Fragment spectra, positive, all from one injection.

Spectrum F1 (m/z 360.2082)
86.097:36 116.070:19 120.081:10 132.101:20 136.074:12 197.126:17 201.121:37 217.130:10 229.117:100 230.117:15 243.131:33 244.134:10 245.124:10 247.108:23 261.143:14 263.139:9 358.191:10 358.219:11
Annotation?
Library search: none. No confident formula. Low-mass fragments fit 120.081 C8H10N+, 116.070 C5H10NO2+, 86.097 C5H12N+. It comes off at 2.3 min.

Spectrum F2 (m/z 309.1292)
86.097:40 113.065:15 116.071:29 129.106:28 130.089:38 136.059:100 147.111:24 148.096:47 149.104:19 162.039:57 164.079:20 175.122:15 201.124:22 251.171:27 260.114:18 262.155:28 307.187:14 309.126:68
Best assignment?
Ion C12H17N6O4+, likely [M+H]+ of C12H16N6O4; structure open. This scan alone may not settle the call. It comes off at 2.4 min.
Peak assignments: 309.126 = C12H17N6O4+ (precursor); 162.039 = C6H4N5O+; 148.096 = C6H14NO3+; 136.059 = C4H10NO4+; 116.071 = C5H10NO2+; 86.097 = C5H12N+

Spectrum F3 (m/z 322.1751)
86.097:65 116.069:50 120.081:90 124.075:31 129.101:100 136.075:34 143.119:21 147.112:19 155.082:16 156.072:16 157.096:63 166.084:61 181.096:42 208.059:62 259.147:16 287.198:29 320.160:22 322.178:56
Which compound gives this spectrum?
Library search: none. Ranked ion formulas (unconfirmed): C16H24N3O4+ 0.35. Low-mass fragments fit 143.119 C7H15N2O+, 120.081 C8H10N+, 116.069 C5H10NO2+, 86.097 C5H12N+. It comes off at 2.4 min.

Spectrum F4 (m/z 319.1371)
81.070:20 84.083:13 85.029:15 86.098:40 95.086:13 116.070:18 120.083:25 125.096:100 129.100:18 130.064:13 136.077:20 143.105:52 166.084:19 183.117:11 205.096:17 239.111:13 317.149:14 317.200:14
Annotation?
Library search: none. No confident formula. Losses from the precursor: C6H8O6 to 143.105. Low-mass fragments fit 130.064 C9H8N+, 116.070 C5H10NO2+, 95.086 C7H11+, 86.098 C5H12N+, 85.029 C4H5O2+, 81.070 C6H9+. It comes off at 2.5 min.

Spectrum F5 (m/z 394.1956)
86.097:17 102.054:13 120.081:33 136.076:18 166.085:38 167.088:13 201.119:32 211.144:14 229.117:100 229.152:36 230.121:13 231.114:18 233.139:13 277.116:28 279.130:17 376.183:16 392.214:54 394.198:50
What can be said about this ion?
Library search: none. No confident formula. Losses from the precursor: H2O to 376.183. Low-mass fragments fit 120.081 C8H10N+, 102.054 C4H8NO2+, 86.097 C5H12N+. It comes off at 2.4 min.

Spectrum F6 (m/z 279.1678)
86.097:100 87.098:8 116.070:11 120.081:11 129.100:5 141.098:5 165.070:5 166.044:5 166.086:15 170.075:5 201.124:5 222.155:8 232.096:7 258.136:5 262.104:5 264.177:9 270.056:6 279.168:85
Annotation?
Ion C15H23N2O3+, likely [M+H]+ of C15H22N2O3; structure open. Class: Carboxylic acids and derivatives. It comes off at 2.4 min.
Peak assignments: 279.168 = C15H23N2O3+ (precursor); 201.124 = C9H17N2O3+ (loss of C6H6); 166.086 = C9H12NO2+; 165.070 = C13H9+; 120.081 = C8H10N+; 116.070 = C5H10NO2+; 86.097 = C5H12N+

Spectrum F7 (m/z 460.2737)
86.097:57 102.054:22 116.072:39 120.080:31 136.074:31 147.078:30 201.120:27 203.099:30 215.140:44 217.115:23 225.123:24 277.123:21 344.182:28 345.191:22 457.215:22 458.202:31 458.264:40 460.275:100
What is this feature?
Ion C20H38N5O7+, likely [M+H]+ of C20H37N5O7; structure open. This scan alone may not settle the call. It comes off at 2.4 min.
Peak assignments: 460.275 = C20H38N5O7+ (precursor); 344.182 = C15H26N3O6+; 225.123 = C11H17N2O3+; 136.074 = C8H10NO+; 120.080 = C8H10N+; 116.072 = C5H10NO2+; 102.054 = C4H8NO2+; 86.097 = C5H12N+

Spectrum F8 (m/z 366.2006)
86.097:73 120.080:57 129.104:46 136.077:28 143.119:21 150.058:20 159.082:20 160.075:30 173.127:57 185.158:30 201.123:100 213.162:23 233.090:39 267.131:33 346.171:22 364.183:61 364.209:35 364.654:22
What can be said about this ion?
Best ion formula, uncertain: C18H28N3O5+. It comes off at 2.4 min.
Chance of each structure for C18H27N3O5 [M+H]+: Leu-Ser-Phe, CC(C)CC(N)C(=O)NC(CO)C(=O)NC(Cc1ccccc1)C(=O)O, p=0.15; Ser-Leu-Phe, CC(C)CC(NC(=O)C(N)CO)C(=O)NC(Cc1ccccc1)C(=O)O, p=0.11; Ser-Ile-Phe, CCC(C)C(NC(=O)C(N)CO)C(=O)NC(Cc1ccccc1)C(=O)O, p=0.05; CC(C)CC(NC(=O)C(O)CN)C(=O)NC(Cc1ccccc1)C(=O)O, p=0.03; none of these, p=0.66
Peak assignments: 267.131 = C13H19N2O4+ (loss of C5H9NO); 233.090 = C12H13N2O3+; 213.162 = C16H21+; 201.123 = C9H17N2O3+; 173.127 = C8H17N2O2+; 160.075 = C10H10NO+; 143.119 = C7H15N2O+; 136.077 = C8H10NO+; 120.080 = C8H10N+; 86.097 = C5H12N+

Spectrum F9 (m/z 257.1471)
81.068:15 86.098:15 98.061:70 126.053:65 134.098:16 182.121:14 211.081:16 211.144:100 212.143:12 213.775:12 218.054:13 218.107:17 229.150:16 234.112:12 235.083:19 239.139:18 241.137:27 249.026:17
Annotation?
Ion formula C12H21N2O4+; adduct and structure open. This scan alone may not settle the call. It comes off at 2.4 min.

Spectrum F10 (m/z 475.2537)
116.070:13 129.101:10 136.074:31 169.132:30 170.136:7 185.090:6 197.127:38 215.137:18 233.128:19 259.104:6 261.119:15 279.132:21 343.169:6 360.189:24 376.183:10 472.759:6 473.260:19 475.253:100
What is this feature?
Ion C24H35N4O6+, likely [M+H]+ of C24H34N4O6; structure open. This scan alone may not settle the call. It comes off at 2.3 min.
Chance of each structure for C24H34N4O6 [M+H]+: CC(C)C(N)C(=O)N1CCCC1C(=O)NC(Cc1ccc(O)cc1)C(=O)N1CCCC1C(=O)O (in silico), p=0.11; none of these, p=0.89
Peak assignments: 475.253 = C24H35N4O6+ (precursor); 376.183 = C19H26N3O5+ (loss of C5H9NO); 360.189 = C19H26N3O4+; 279.132 = C14H19N2O4+; 261.119 = C9H17N4O5+; 259.104 = C9H15N4O5+; 233.128 = C13H17N2O2+; 215.137 = C10H19N2O3+; 197.127 = C10H17N2O2+; 185.090 = C8H13N2O3+; 169.132 = C9H17N2O+; 136.074 = C8H10NO+; 129.101 = C6H13N2O+; 116.070 = C5H10NO2+

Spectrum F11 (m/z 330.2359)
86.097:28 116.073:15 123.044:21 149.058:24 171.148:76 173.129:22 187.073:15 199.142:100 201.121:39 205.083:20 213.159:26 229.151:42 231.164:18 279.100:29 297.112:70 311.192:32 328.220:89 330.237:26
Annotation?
Ion C16H32N3O4+, likely [M+H]+ of C16H31N3O4; structure open. This scan alone may not settle the call. It comes off at 2.4 min.
Chance of each structure for C16H31N3O4 [M+H]+: Ile-Val-Val, CCC(C)C(N)C(=O)NC(C(=O)NC(C(=O)O)C(C)C)C(C)C, p=0.07; Leu-Val-Val, CC(C)CC(N)C(=O)NC(C(=O)NC(C(=O)O)C(C)C)C(C)C, p=0.05; none of these, p=0.88
Peak assignments: 330.237 = C16H32N3O4+ (precursor); 213.159 = C11H21N2O2+; 201.121 = C9H17N2O3+; 199.142 = C10H19N2O2+; 173.129 = C8H17N2O2+; 171.148 = C9H19N2O+; 123.044 = C7H7O2+; 86.097 = C5H12N+

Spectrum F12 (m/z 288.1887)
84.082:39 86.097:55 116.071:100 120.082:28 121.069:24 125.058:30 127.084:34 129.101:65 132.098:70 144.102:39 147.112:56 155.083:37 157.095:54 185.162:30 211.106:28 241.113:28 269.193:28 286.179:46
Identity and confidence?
Ion C13H26N3O4+, likely [M+H]+ of C13H25N3O4; structure open. This scan alone may not settle the call. It comes off at 2.3 min.
Chance of each structure for C13H25N3O4 [M+H]+: Gly-Ile-Val, CCC(C)C(NC(=O)CN)C(=O)NC(C(=O)O)C(C)C, p=0.12; Val-Gly-Ile, CCC(C)C(NC(=O)CNC(=O)C(N)C(C)C)C(=O)O, p=0.07; Gly-Val-Ile, CCC(C)C(NC(=O)C(NC(=O)CN)C(C)C)C(=O)O, p=0.04; Ile-Gly-Val, CCC(C)C(N)C(=O)NCC(=O)NC(C(=O)O)C(C)C, p=0.03; Val-Gly-Leu, CC(C)CC(NC(=O)CNC(=O)C(N)C(C)C)C(=O)O, p=0.03; none of these, p=0.71
Peak assignments: 211.106 = C10H15N2O3+ (loss of C3H11NO); 157.095 = C7H13N2O2+; 147.112 = C6H15N2O2+; 144.102 = C7H14NO2+; 129.101 = C6H13N2O+; 116.071 = C5H10NO2+; 86.097 = C5H12N+; 84.082 = C5H10N+

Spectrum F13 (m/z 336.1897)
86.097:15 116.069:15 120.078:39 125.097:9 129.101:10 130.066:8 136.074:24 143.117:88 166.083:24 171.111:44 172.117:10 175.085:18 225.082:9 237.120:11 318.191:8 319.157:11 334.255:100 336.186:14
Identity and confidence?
Ion C17H26N3O4+, likely [M+H]+ of C17H25N3O4; structure open. This scan alone may not settle the call. It comes off at 2.4 min.
Chance of each structure for C17H25N3O4 [M+H]+: Gly-Leu-Phe, CC(C)CC(NC(=O)CN)C(=O)NC(Cc1ccccc1)C(=O)O, p=0.15; Leu-Gly-Phe, CC(C)CC(N)C(=O)NCC(=O)NC(Cc1ccccc1)C(=O)O, p=0.06; none of these, p=0.79
Peak assignments: 336.186 = C17H26N3O4+ (precursor); 175.085 = C10H11N2O+; 171.111 = C8H15N2O2+; 166.083 = C4H12N3O4+; 143.117 = C7H15N2O+; 136.074 = C8H10NO+; 129.101 = C6H13N2O+; 125.097 = C8H13O+; 116.069 = C5H10NO2+; 86.097 = C5H12N+

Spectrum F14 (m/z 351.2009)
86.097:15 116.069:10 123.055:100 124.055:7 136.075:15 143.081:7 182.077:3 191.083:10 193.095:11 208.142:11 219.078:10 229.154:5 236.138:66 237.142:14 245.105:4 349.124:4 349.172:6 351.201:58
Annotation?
Best ion formula, uncertain: C17H27N4O4+. It comes off at 2.3 min.
Peak assignments: 351.201 = C17H27N4O4+ (precursor); 236.138 = C12H18N3O2+; 229.154 = C11H21N2O3+; 208.142 = C11H18N3O+; 193.095 = C10H13N2O2+; 191.083 = C15H11+; 143.081 = C6H11N2O2+; 136.075 = C8H10NO+; 123.055 = C6H7N2O+; 86.097 = C5H12N+

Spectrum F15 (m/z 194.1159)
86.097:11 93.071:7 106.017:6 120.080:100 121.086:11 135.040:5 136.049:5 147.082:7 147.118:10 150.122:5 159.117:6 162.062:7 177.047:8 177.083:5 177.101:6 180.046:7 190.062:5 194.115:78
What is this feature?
Likely Ethyl L-phenylalanate, CCOC(=O)C(N)Cc1ccccc1 (C11H15NO2, [M+H]+). Class: Carboxylic acids and derivatives. This scan alone may not settle the call. It comes off at 2.4 min.
Chance of each structure for C11H15NO2 [M+H]+: Ethyl L-phenylalanate, CCOC(=O)C(N)Cc1ccccc1, p=0.74; none of these, p=0.26
Peak assignments: 194.115 = C11H16NO2+ (precursor); 120.080 = C8H10N+ phenylalanine immonium; 86.097 = C5H12N+

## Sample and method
Species: Mus musculus
MS platform: maXis
This injection: material: feces; health: FVB, NASH driven HCC; extract: ethanol-water (9:1); treatment: high-fat diet; time: 5 months; antibiotics: none; strain: C57Bl/6; method: reverse phase C18, ESI positive, maXis Impact HD
Data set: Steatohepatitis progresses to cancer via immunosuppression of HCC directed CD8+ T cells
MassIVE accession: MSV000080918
